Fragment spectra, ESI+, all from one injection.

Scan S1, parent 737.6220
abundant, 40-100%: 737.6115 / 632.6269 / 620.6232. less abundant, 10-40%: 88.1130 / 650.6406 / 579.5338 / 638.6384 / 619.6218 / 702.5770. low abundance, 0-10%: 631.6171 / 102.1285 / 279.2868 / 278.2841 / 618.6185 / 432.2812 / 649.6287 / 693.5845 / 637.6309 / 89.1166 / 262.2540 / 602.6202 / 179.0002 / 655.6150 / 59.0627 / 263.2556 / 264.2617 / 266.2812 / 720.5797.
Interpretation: Small ions: 102.1285 C6H16N+, 88.1130 C5H14N+. RT = 8.6 min

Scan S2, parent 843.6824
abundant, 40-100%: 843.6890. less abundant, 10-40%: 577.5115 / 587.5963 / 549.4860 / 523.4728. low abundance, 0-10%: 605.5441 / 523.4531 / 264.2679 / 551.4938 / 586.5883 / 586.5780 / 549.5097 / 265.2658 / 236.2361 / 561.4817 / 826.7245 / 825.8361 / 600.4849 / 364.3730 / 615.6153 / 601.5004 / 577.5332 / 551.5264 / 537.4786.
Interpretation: The ion is C51H96KO6+. This ion alone may not settle the call. RT = 10.3 min

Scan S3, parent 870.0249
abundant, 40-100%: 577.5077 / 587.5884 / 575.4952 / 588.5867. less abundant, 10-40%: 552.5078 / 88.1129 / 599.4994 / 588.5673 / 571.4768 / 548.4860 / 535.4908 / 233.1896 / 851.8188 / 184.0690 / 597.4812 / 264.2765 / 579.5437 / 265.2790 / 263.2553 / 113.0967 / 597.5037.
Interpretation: Small ions: 113.0967 C7H13O+, 88.1129 C5H14N+. RT = 10.2 min

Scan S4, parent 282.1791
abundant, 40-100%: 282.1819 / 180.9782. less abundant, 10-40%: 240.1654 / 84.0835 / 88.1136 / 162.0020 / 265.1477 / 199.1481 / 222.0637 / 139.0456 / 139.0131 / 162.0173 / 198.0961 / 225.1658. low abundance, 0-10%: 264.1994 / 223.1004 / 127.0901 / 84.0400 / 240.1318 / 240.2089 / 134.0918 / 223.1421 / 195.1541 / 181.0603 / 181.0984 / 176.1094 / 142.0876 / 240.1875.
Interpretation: Precursor loses C3H6 to 240.1318. Small ions: 139.0131 C5H3N2O3+. RT = 9.1 min

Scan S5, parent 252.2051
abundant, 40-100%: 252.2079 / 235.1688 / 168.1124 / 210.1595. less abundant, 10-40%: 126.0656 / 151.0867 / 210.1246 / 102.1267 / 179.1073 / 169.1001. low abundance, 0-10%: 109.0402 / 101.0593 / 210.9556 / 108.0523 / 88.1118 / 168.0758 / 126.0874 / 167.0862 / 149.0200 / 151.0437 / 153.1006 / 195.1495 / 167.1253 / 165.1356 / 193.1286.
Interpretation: Formula candidates: C14H26N3O+, score 0.11. Precursor loses C3H6 to 210.1595. Small ions: 126.0656 C5H8N3O+, 88.1118 C5H14N+. RT = 8.8 min

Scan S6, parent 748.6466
abundant, 40-100%: 748.6428 [C46H86NO6+ (precursor)]. less abundant, 10-40%: 680.6226 [C42H82NO5+ loss of C4H4O] / 547.4736 [C35H63O4+]. low abundance, 0-10%: 88.1131 / 575.4984 / 561.4839 / 589.5187 [C38H69O4+] / 730.7092 / 503.4064 / 451.3707 / 453.3907 / 88.0763 / 549.4833 / 475.3791 [C30H51O4+] / 489.3897 / 493.4201 / 519.4327 / 746.2323 / 449.3672 / 521.4587 [C33H61O4+] / 474.4603 / 666.6580 / 688.5928 / 461.3607 [C29H49O4+] / 682.6298 / 481.4258 [C30H57O4+] / 559.4715 [C36H63O4+] / 89.1159.
Interpretation: Ion formula probably C46H86NO6+. This scan alone may not settle the call. RT = 9.2 min

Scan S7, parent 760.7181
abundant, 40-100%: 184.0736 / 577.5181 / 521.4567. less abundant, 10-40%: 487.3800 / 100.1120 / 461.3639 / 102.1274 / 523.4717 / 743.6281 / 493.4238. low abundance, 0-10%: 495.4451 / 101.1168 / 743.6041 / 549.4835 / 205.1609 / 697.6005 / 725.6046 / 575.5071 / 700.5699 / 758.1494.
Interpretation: Small ions: 102.1274 C6H16N+, 100.1120 C6H14N+. RT = 9.2 min

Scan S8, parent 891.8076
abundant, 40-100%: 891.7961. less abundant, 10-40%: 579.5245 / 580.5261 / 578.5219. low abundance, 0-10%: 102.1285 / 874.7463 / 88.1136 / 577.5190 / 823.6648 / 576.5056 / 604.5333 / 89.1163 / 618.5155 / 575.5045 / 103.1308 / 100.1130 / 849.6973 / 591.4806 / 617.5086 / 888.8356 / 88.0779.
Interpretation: Small ions: 102.1285 C6H16N+, 100.1130 C6H14N+. RT = 9.9 min

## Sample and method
Organism: Homo sapiens
Material: plasma
Clinical group: healthy control
Treatment: peak exercise
Method: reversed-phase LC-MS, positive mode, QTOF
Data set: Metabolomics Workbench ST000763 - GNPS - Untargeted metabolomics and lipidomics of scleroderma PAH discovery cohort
